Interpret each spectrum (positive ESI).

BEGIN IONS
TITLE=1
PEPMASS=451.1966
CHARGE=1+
285.1120 24 C17H17O4+
313.1067 30
313.1431 26 C19H21O4+
327.1225 22
341.1385 25 C20H21O5+
355.1539 25 C21H23O5+ (C2H8O4 lost)
359.1488 21 C20H23O6+ (C3H8O3 lost)
373.1281 34 C20H21O7+ (C3H10O2 lost)
373.1643 32 C21H25O6+ (C2H6O3 lost)
391.1387 26 C20H23O8+ (C3H8O lost)
401.1240 23
401.1601 31
415.1743 22 C23H27O7+ (2 H2O lost)
419.1338 34
419.1714 29
433.1496 27
433.1864 45
451.1961 100 precursor
END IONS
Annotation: Composition C23H31O9+; not identified further. Retention time: 385 s.

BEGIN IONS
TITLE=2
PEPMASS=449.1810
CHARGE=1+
311.1278 14 C19H19O4+
325.1431 13 C20H21O4+
339.1226 15 C20H19O5+
343.1545 12
353.1380 19 C21H21O5+ (C2H8O4 lost)
357.1338 13
371.1122 13 C20H19O7+ (C3H10O2 lost)
371.1490 24 C21H23O6+ (C2H6O3 lost)
385.1649 12
389.1610 17
399.1446 20
403.1386 14 C21H23O8+ (C2H6O lost)
417.1195 16
417.1579 24
431.1339 15
431.1711 28
431.2079 12
449.1814 100 precursor
END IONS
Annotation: Composition C23H29O9+; not identified further. Retention time: 350 s.

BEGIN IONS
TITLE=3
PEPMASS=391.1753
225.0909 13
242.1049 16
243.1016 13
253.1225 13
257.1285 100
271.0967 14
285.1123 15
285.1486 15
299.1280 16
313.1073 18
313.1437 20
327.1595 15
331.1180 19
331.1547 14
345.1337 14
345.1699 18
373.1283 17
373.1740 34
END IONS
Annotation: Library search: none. No formula scored well. Precursor loses CH2O2 to 345.1699, C2H6O to 345.1337, CH2O2 + H2O to 327.1595. Retention time: 351 s.

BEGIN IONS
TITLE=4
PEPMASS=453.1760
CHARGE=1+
231.1010 25 C14H15O3+
259.0963 24 C15H15O4+
269.1169 25 C17H17O3+
273.1119 23 C16H17O4+
297.1116 24
301.1068 32 C17H17O5+
315.1225 30 C18H19O5+
329.1378 34 C19H21O5+
343.1173 31 C19H19O6+
357.1325 32 C20H21O6+ (C2H8O4 lost)
361.1279 31 C19H21O7+ (C3H8O3 lost)
375.1436 41 C20H23O7+ (C2H6O3 lost)
393.1551 27
403.1385 38 C21H23O8+ (CH6O2 lost)
421.1518 35
435.1655 34
436.1663 25
453.1745 100 precursor
END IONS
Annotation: Best ion formula, uncertain: C22H29O10+. Retention time: 374 s.

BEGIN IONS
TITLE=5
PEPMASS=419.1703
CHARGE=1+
211.1114 13 C15H15O+
267.1379 13 C18H19O2+
281.1171 16 C18H17O3+
295.1329 15 C19H19O3+
299.1276 16 C18H19O4+
313.1431 18 C19H21O4+
327.1227 17 C19H19O5+ (C3H8O3 lost)
327.1589 13 C20H23O4+ (C2H4O4 lost)
341.1382 28 C20H21O5+ (C2H6O3 lost)
355.1536 16 C21H23O5+ (CH2O2 + H2O lost)
359.1495 22
369.1333 15 C21H21O6+ (CH6O2 lost)
373.1650 19
387.1151 15
387.1455 20
401.1259 13
401.1599 32
419.1707 100 precursor
END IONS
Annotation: Best ion formula, uncertain: C22H27O8+. Retention time: 345 s.

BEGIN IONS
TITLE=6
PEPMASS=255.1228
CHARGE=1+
107.0488 33 C7H7O+
107.0852 13 C8H11+
121.0644 43 C8H9O+
135.0801 44 C9H11O+
145.0645 10 C10H9O+
149.0594 100 C9H9O2+
149.0958 9 C10H13O+
163.0751 51 C10H11O2+ (C3H8O3 lost)
177.0906 14 C11H13O2+ (C2H6O3 lost)
181.0855 36 C10H13O3+ (C3H6O2 lost)
181.1007 10
191.0699 17 C11H11O3+ (C2H8O2 lost)
195.1012 23 C11H15O3+ (C2H4O2 lost)
195.1165 13
205.0856 12 C12H13O3+ (CH6O2 lost)
209.1322 9
223.0961 64 C12H15O4+ (CH4O lost)
227.1063 11
END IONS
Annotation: C13H19O5+; most likely C13H18O5 as [M+H]+. No structure assigned. Retention time: 350 s.

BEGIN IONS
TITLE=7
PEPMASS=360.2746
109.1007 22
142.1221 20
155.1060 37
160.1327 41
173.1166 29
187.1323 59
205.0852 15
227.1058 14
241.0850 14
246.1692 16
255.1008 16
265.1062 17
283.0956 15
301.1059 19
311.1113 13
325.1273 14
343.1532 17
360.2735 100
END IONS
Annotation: Best ion formula, uncertain: C19H38NO5+. This scan alone may not settle the call. Retention time: 377 s.

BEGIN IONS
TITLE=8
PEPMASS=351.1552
173.0959 12 C12H13O+
203.1064 12 C13H15O2+
213.0907 18 C14H13O2+
217.0971 15 C12H13N2O2+
227.1064 12 C15H15O2+
231.1014 19 C14H15O3+
245.0919 100 C13H13N2O3+
245.1169 20 C15H17O3+
259.0961 12 C15H15O4+ (C2H8N2O2 lost)
273.1117 19 C16H17O4+ (CH6N2O2 lost)
287.1027 24 C15H15N2O4+ (C2H8O2 lost)
291.1218 13 C16H19O5+ (CH4N2O lost)
291.1350 17
301.1068 13
305.1381 16
319.1287 28 C16H19N2O5+ (CH4O lost)
333.1328 15
351.1556 50 precursor
END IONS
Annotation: C17H23N2O6+; most likely C17H22N2O6 as [M+H]+. No structure assigned. Retention time: 347 s.

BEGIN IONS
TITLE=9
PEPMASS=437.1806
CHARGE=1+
257.1168 24 C16H17O3+
281.1168 21
285.1119 27 C17H17O4+
299.1277 29 C18H19O4+
313.1067 20
313.1428 23 C19H21O4+
327.1222 29 C19H19O5+
331.1533 23 C19H23O5+
341.1376 25 C20H21O5+ (C2H8O4 lost)
345.1331 29 C19H21O6+ (C3H8O3 lost)
359.1487 45 C20H23O6+ (C2H6O3 lost)
377.1600 24
387.1437 36 C21H23O7+ (CH6O2 lost)
391.1753 21 C21H27O7+ (CH2O2 lost)
405.1178 21
405.1549 42
419.1698 43 C22H27O8+ (H2O lost)
437.1796 100 precursor
END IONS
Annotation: C22H29O9+; most likely C22H28O9 as [M+H]+. No structure assigned. Retention time: 388 s.

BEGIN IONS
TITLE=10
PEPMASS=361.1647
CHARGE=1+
95.0852 21 C7H11+
172.1329 26
227.1064 25 C15H15O2+
241.0854 20 C15H13O3+
241.1220 27 C16H17O2+
255.1013 27 C16H15O3+
255.1376 28 C17H19O2+
269.1170 22 C17H17O3+ (C3H8O3 lost)
283.0962 23 C17H15O4+ (C3H10O2 lost)
283.1326 31 C18H19O3+ (C2H6O3 lost)
287.1276 20 C17H19O4+ (C3H6O2 lost)
301.1066 27 C17H17O5+ (C3H8O lost)
301.1433 35 C18H21O4+ (C2H4O2 lost)
315.1224 24 C18H19O5+ (C2H6O lost)
315.1590 34 C19H23O4+ (CH2O2 lost)
343.1176 25
343.1541 34 C20H23O5+ (H2O lost)
361.1645 100 precursor
END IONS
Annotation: C20H25O6+; most likely C20H24O6 as [M+H]+. No structure assigned. Retention time: 347 s.

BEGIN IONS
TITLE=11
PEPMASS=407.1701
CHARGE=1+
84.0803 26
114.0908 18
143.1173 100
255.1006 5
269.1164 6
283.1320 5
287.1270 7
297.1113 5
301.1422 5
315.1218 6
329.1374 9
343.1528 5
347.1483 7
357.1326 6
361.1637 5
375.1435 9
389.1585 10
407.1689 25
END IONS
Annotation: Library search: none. No formula scored well. Precursor loses H2O to 389.1585. By mass alone: 143.1173 C7H15N2O+, 114.0908 C6H12NO+, 84.0803 C5H10N+. Commonly read as 84.0803 (lysine or pipecolate immonium), though other structures fit. Retention time: 372 s.

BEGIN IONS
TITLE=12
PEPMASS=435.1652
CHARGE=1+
255.1013 12 C16H15O3+
283.1326 13 C18H19O3+
297.1119 15 C18H17O4+
311.1273 12 C19H19O4+
315.1224 13 C18H19O5+
329.1380 14 C19H21O5+
339.1223 15 C20H19O5+ (C2H8O4 lost)
343.1177 15 C19H19O6+ (C3H8O3 lost)
357.1331 23 C20H21O6+ (C2H6O3 lost)
357.1693 13 C21H25O5+ (CH2O4 lost)
371.1488 12 C21H23O6+ (CH2O2 + H2O lost)
375.1443 16
385.1286 14
389.1598 13 C21H25O7+ (CH2O2 lost)
403.1401 20
417.1540 26 C22H25O8+ (H2O lost)
417.1908 26
435.1637 100 precursor
END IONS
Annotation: C22H27O9+; most likely C22H26O9 as [M+H]+. No structure assigned. Retention time: 367 s.

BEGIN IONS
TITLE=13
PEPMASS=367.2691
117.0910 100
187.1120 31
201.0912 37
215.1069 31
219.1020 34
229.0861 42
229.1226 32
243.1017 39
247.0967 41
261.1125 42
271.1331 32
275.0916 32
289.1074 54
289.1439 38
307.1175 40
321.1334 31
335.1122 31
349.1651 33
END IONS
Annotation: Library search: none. No formula scored well. By mass alone: 117.0910 C6H13O2+. Retention time: 365 s.

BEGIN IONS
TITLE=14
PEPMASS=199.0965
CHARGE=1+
55.0178 4
79.0540 5 C6H7+
93.0697 6 C7H9+
97.0646 14 C6H9O+
111.0802 4
125.0596 14 C7H9O2+ (C3H6O2 lost)
128.0619 6
139.0752 100 C8H11O2+ (C2H4O2 lost)
143.0854 7
156.0932 5
157.1011 4
167.0701 70 C9H11O3+ (CH4O lost)
171.0803 6
171.1166 5
181.1221 4
184.0881 3
END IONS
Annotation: C10H15O4+; most likely C10H14O4 as [M+H]+. No structure assigned. Retention time: 364 s.

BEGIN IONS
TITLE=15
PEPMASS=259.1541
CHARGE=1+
55.0539 39 C4H7+
57.0332 19 C3H5O+
67.0538 15 C5H7+
83.0851 28 C6H11+
97.1007 87 C7H13+
107.0851 32 C8H11+
125.0957 100 C8H13O+
135.0800 16 C9H11O+
143.0851 14 C11H11+
157.1008 15 C12H13+
171.0801 15 C12H11O+ (CH12O4 lost)
171.1165 13
185.0958 14
189.1118 38 C9H17O4+ (C4H6O lost)
199.0751 16
199.1115 19
203.1275 34 C10H19O4+ (C3H4O lost)
259.1539 33 precursor
END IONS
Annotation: C13H23O5+; most likely C13H22O5 as [M+H]+. No structure assigned. Retention time: 368 s.
Possible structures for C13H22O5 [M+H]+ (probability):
- 5% COC(=O)CCCCCCCC(=O)OCC1CO1 (in silico)
- 4% 9-[(3-methyloxiran-2-yl)methoxy]-9-oxononanoic acid, CC1OC1COC(=O)CCCCCCCC(=O)O
- 3% 10-(oxiran-2-ylmethoxy)-10-oxodecanoic acid, O=C(O)CCCCCCCCC(=O)OCC1CO1
- 88% something else

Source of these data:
Instrument: Orbitrap Fusion Lumos
Study design: Interlaboratory comparison of LC-MS analysis of marine dissolved organic matter and algal (Synechococcus) extracts. Samples are algal extract (A), marine DOM matrix (M) and mixtures of the two at different ratios, run in replicates alongside blanks and a QC mix.
Sample: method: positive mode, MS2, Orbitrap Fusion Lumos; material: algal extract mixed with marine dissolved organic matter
Title: DOM LCMS-Interlab Study 2021 Lab5, version 2
Repository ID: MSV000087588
